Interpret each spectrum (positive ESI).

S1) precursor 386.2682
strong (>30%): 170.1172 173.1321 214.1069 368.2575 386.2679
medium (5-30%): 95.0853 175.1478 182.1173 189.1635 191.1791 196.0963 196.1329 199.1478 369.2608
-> Ion C24H36NO3+, likely [M+H]+ of C24H35NO3; structure open. (p = 0.92). It comes off at 496 s.
Fragment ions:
386.2679 = precursor
368.2575 = C24H34NO2+
199.1478 = C15H19+
196.1329 = C11H18NO2+
196.0963 = C10H14NO3+
191.1791 = C14H23+
189.1635 = C14H21+
182.1173 = C10H16NO2+
175.1478 = C13H19+
173.1321 = C13H17+
170.1172 = C9H16NO2+
95.0853 = C7H11+

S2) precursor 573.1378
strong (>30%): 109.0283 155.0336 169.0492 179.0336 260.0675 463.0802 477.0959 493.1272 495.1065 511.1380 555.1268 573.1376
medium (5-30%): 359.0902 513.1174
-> Likely Xanthoquinodin A1, COC(=O)C12Oc3cc4c(c(O)c3C(O)=C1C(=O)CCC2O)C1C=CC2(C4)C(=O)c3cc(C)cc(O)c3C(O)=C2C1=O or a close isomer (C31H24O11, [M+H]+). (p = 0.83). It comes off at 505 s.
Candidates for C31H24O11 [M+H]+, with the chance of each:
Xanthoquinodin A1, COC(=O)C12Oc3cc4c(c(O)c3C(O)=C1C(=O)CCC2O)C1C=CC2(C4)C(=O)c3cc(C)cc(O)c3C(O)=C2C1=O 0.32
Xanthoquinodin B9, COC(=O)C12Oc3c(c(O)cc4c3C3C=CC5(C4)C(=O)c4cc(C)cc(O)c4C(O)=C5C3=O)C(O)=C1C(=O)CCC2O 0.05
not listed 0.63
Fragment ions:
573.1376 = precursor
555.1268 = C31H23O10+
513.1174 = C29H21O9+
511.1380 = C30H23O8+
495.1065 = C29H19O8+
493.1272 = C30H21O7+
477.0959 = C29H17O7+
463.0802 = C28H15O7+
359.0902 = C22H15O5+
260.0675 = C14H12O5+•
179.0336 = C9H7O4+
169.0492 = C8H9O4+
155.0336 = C7H7O4+
109.0283 = C6H5O2+

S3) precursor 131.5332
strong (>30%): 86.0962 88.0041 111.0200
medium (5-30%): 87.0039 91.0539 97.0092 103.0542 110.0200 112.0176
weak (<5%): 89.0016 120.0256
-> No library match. No confident formula. It comes off at 489 s.

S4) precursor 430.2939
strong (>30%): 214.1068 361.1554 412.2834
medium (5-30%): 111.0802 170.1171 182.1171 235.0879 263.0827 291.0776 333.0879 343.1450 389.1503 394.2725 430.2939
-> Tentatively CCC(C)c1c(O)c(C(=O)C2C3C(C)CC(C)CC3C=CC2C2(C)OC2C)c(O)n1C (C26H39NO4, [M+H]+). (p = 0.69). It comes off at 477 s.
Candidates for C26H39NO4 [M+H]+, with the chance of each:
CCC(C)c1c(O)c(C(=O)C2C3C(C)CC(C)CC3C=CC2C2(C)OC2C)c(O)n1C 0.69
C=C(C(C)O)C1C=CC2CC(C)CC(C)C2C1C(O)=C1C(=O)C(C(C)CC)N(C)C1=O 0.08
CC1=CC2CC(C)CC(C)C2C(C(=O)C2=C(O)C(C(C)C)N(C)C2=O)C1C1(C)OC1C 0.03
not listed 0.20
Fragment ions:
430.2939 = precursor
412.2834 = C26H38NO3+
394.2725 = C26H36NO2+
214.1068 = C10H16NO4+
182.1171 = C10H16NO2+
170.1171 = C9H16NO2+
111.0802 = C7H11O+

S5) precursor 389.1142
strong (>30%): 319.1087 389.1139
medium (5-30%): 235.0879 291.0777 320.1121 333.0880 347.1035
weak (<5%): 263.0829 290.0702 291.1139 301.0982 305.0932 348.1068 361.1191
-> Reads as metal adduct ion. (p = 0.74). It comes off at 498 s.

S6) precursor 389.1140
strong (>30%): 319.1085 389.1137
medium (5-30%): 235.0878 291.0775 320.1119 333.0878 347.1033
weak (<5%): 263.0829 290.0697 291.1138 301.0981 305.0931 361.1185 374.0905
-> Reads as metal adduct ion. (p = 0.74). It comes off at 476 s.

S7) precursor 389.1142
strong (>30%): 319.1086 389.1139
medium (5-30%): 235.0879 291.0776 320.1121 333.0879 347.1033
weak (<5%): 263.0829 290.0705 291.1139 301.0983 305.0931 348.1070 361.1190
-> Reads as metal adduct ion. (p = 0.74). It comes off at 530 s.

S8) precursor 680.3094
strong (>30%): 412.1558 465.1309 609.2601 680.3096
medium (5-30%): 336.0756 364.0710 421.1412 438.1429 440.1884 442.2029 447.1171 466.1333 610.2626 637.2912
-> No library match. No confident formula. It comes off at 526 s.

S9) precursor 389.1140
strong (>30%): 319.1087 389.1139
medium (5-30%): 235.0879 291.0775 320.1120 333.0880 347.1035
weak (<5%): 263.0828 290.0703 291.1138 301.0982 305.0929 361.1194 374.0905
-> Reads as metal adduct ion. (p = 0.74). It comes off at 508 s.

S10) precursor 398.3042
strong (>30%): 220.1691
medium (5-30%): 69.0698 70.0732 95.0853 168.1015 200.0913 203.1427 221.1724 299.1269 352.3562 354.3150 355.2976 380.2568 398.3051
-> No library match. Candidate ion formulas, none certain: C26H40NO2+ (66% of fragment height). Assuming C26H40NO2+: fragments: 355.2976 C25H39O+, 354.3150 C25H40N+, 220.1691 C14H22NO+, 203.1427 C14H19O+, 168.1015 C9H14NO2+, 95.0853 C7H11+, 69.0698 C5H9+. Losses from the precursor: HNCO to 355.2976. It comes off at 529 s.

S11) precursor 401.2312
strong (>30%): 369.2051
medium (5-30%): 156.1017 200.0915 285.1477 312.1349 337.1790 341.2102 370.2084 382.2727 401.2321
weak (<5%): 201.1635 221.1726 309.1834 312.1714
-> Ion C24H33O5+, likely [M+H]+ of C24H32O5; structure open. (p = 0.80). It comes off at 502 s.
Candidates, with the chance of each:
Mexrenoic acid, COC(=O)C1CC2=CC(=O)CCC2(C)C2CCC3(C)C(CCC3(O)CCC(=O)O)C12 as [M+H-H2O]+ 0.10
Mexrenone, COC(=O)C1CC2=CC(=O)CCC2(C)C2CCC3(C)C(CCC34CCC(=O)O4)C12 as [M+H]+ 0.06
not listed 0.84
Fragment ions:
401.2321 = precursor
369.2051 = C23H29O4+
341.2102 = C22H29O3+
337.1790 = C22H25O3+
309.1834 = C21H25O2+
285.1477 = C18H21O3+
201.1635 = C15H21+

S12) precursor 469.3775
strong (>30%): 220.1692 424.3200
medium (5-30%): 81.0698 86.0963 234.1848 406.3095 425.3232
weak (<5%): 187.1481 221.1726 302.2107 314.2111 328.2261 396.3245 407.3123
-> Ion C30H49N2O2+, likely [M+H]+ of C30H48N2O2; structure open. (p = 0.76). It comes off at 525 s.
Fragment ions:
424.3200 = C28H42NO2+
406.3095 = C28H40NO+
314.2111 = C20H28NO2+
234.1848 = C15H24NO+
220.1692 = C14H22NO+
187.1481 = C14H19+
86.0963 = C5H12N+
81.0698 = C6H9+

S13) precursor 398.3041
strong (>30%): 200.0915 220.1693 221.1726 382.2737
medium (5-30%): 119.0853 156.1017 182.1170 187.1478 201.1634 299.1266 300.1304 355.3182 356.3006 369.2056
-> Tentative composition C26H40NO2+. (p = 0.58). It comes off at 508 s.
Fragment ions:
382.2737 = C25H36NO2+
220.1693 = C14H22NO+
201.1634 = C15H21+
187.1478 = C14H19+
182.1170 = C10H16NO2+
156.1017 = C8H14NO2+
119.0853 = C9H11+

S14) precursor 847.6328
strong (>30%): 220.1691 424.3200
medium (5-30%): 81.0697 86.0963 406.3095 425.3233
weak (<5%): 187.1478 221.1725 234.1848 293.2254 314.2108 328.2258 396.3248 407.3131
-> Ion C56H83N2O4+, likely [2M+H]+ of C28H41NO2; structure open. This ion alone may not settle the call. (p = 0.73). It comes off at 531 s.
Fragment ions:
424.3200 = C28H42NO2+
406.3095 = C28H40NO+
314.2108 = C20H28NO2+
220.1691 = C14H22NO+
187.1478 = C14H19+
86.0963 = C5H12N+
81.0697 = C6H9+

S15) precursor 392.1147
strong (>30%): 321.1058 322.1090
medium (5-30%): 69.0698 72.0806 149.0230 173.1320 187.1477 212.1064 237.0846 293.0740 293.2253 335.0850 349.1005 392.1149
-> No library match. No confident formula. Fragments with one fitting formula: 173.1320 C13H17+, 72.0806 C4H10N+, 69.0698 C5H9+. It comes off at 491 s.

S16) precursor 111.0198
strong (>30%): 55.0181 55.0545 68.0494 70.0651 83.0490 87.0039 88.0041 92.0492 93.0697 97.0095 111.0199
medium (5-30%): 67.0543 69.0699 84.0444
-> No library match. No confident formula. Fragments with one fitting formula: 55.0181 C3H3O+. It comes off at 514 s.

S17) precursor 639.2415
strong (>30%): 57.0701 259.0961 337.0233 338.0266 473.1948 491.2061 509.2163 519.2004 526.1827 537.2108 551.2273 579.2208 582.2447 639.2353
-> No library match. No confident formula. Losses from the precursor: C2H4O2 to 579.2208. Fragments with one fitting formula: 57.0701 C4H9+. It comes off at 495 s.

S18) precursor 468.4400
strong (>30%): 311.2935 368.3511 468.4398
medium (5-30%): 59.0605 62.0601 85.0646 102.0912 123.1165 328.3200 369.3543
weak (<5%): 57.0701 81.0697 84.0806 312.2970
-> Likely CCCCCCCCCCCCCCCCCC(=O)OCCN1C(C)(C)CC(O)CC1(C)C or a close isomer (C29H57NO3, [M+H]+). Class: Fatty Acyls. (p = 0.70). It comes off at 491 s.
Candidates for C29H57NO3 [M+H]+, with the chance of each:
CCCCCCCCCCCCCCCCCC(=O)OCCN1C(C)(C)CC(O)CC1(C)C 0.70
not listed 0.30
Fragment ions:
468.4398 = precursor
368.3511 = C23H46NO2+
328.3200 = C20H42NO2+
311.2935 = C20H39O2+
123.1165 = C9H15+
102.0912 = C5H12NO+
85.0646 = C5H9O+
84.0806 = C5H10N+
81.0697 = C6H9+
62.0601 = C2H8NO+
57.0701 = C4H9+

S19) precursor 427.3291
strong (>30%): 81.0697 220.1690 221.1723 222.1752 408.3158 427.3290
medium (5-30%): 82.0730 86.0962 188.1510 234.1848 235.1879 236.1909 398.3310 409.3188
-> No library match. No confident formula. Fragments with one fitting formula: 86.0962 C5H12N+, 81.0697 C6H9+. Commonly read as 86.0962 (leucine or isoleucine immonium), though other structures fit. It comes off at 518 s.

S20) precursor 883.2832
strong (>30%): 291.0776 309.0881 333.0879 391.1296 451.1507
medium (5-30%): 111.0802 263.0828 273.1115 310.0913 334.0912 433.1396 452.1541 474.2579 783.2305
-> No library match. No confident formula. Fragments with one fitting formula: 111.0802 C7H11O+. It comes off at 499 s.

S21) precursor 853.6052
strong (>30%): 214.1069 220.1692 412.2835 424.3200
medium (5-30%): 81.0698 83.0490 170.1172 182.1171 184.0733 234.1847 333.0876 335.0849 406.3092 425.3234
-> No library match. No confident formula. Fragments with one fitting formula: 170.1172 C9H16NO2+, 83.0490 C5H7O+, 81.0698 C6H9+. It comes off at 522 s.

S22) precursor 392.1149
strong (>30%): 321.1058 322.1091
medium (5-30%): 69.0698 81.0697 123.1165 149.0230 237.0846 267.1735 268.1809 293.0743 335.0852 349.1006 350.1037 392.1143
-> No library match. No confident formula. Fragments with one fitting formula: 123.1165 C9H15+, 81.0697 C6H9+, 69.0698 C5H9+. It comes off at 474 s.

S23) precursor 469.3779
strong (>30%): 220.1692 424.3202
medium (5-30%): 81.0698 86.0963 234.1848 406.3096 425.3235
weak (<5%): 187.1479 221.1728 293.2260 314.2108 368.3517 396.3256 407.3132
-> Ion C30H49N2O2+, likely [M+H]+ of C30H48N2O2; structure open. (p = 0.76). It comes off at 504 s.
Fragment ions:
424.3202 = C28H42NO2+
406.3096 = C28H40NO+
314.2108 = C20H28NO2+
234.1848 = C15H24NO+
220.1692 = C14H22NO+
187.1479 = C14H19+
86.0963 = C5H12N+
81.0698 = C6H9+

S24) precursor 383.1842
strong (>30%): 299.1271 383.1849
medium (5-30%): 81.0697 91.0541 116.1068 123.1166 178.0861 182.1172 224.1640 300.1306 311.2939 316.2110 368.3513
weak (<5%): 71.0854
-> Ion C23H27O5+, likely [M+H]+ of C23H26O5; structure open. A better scan would help confirm this. (p = 0.76). It comes off at 504 s.
Fragment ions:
383.1849 = precursor
299.1271 = C18H19O4+
123.1166 = C9H15+
91.0541 = C7H7+
81.0697 = C6H9+
71.0854 = C5H11+

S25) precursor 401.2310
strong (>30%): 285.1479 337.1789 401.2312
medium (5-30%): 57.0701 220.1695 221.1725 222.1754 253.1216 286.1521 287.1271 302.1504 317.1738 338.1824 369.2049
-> Ion C24H33O5+, likely [M+H]+ of C24H32O5; structure open. (p = 0.83). It comes off at 474 s.
Fragment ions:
401.2312 = precursor
369.2049 = C23H29O4+
337.1789 = C22H25O3+
317.1738 = C19H25O4+
302.1504 = C18H22O4+•
287.1271 = C17H19O4+
285.1479 = C18H21O3+
253.1216 = C17H17O2+
57.0701 = C4H9+

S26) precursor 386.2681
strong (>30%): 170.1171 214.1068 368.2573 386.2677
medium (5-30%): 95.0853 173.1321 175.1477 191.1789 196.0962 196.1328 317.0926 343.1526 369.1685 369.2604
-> Ion C24H36NO3+, likely [M+H]+ of C24H35NO3; structure open. (p = 0.91). It comes off at 506 s.
Fragment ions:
386.2677 = precursor
368.2573 = C24H34NO2+
196.1328 = C11H18NO2+
196.0962 = C10H14NO3+
191.1789 = C14H23+
175.1477 = C13H19+
173.1321 = C13H17+
170.1171 = C9H16NO2+
95.0853 = C7H11+

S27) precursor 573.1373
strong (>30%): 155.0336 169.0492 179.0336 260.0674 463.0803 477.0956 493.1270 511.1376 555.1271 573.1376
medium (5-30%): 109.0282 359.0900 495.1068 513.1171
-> Likely Xanthoquinodin A1, COC(=O)C12Oc3cc4c(c(O)c3C(O)=C1C(=O)CCC2O)C1C=CC2(C4)C(=O)c3cc(C)cc(O)c3C(O)=C2C1=O or a close isomer (C31H24O11, [M+H]+). (p = 0.83). It comes off at 494 s.
Candidates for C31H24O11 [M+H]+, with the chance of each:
Xanthoquinodin A1, COC(=O)C12Oc3cc4c(c(O)c3C(O)=C1C(=O)CCC2O)C1C=CC2(C4)C(=O)c3cc(C)cc(O)c3C(O)=C2C1=O 0.32
Xanthoquinodin B9, COC(=O)C12Oc3c(c(O)cc4c3C3C=CC5(C4)C(=O)c4cc(C)cc(O)c4C(O)=C5C3=O)C(O)=C1C(=O)CCC2O 0.05
not listed 0.63
Fragment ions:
573.1376 = precursor
555.1271 = C31H23O10+
513.1171 = C29H21O9+
511.1376 = C30H23O8+
495.1068 = C29H19O8+
493.1270 = C30H21O7+
477.0956 = C29H17O7+
463.0803 = C28H15O7+
359.0900 = C22H15O5+
260.0674 = C14H12O5+•
179.0336 = C9H7O4+
169.0492 = C8H9O4+
155.0336 = C7H7O4+
109.0282 = C6H5O2+

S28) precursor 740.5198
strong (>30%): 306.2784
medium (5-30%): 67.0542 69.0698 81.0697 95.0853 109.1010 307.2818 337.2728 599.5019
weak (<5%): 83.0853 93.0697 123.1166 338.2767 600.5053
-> Ion C41H75NO8P+, likely [M+H]+ of C41H74NO8P; structure open. Class: Glycerophospholipids. (p = 0.99). It comes off at 527 s.
Candidates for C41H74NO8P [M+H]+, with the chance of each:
LNAPE 18:2/N-18:2, CCCCCC=CCC=CCCCCCCCC(=O)NCCOP(=O)(O)OCC(O)COC(=O)CCCCCCCC=CCC=CCCCCC 0.30
not listed 0.70
Fragment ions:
599.5019 = C39H67O4+
337.2728 = C21H37O3+
306.2784 = C20H36NO+
109.1010 = C8H13+
95.0853 = C7H11+
83.0853 = C6H11+
81.0697 = C6H9+
69.0698 = C5H9+
67.0542 = C5H7+

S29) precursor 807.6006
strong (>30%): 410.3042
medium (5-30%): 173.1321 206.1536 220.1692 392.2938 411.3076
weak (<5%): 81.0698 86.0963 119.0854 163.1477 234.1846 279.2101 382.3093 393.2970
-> Tentative composition C56H80NaO2+. This ion alone may not settle the call. Much of the strong signal is not assigned to this ion. It comes off at 499 s.

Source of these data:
Source: Alternaria
Acquired on: Q Exactive
This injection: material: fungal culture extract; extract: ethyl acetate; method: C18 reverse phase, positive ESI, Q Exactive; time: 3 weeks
Data set: Chemical and Genetic Fungal Diversity
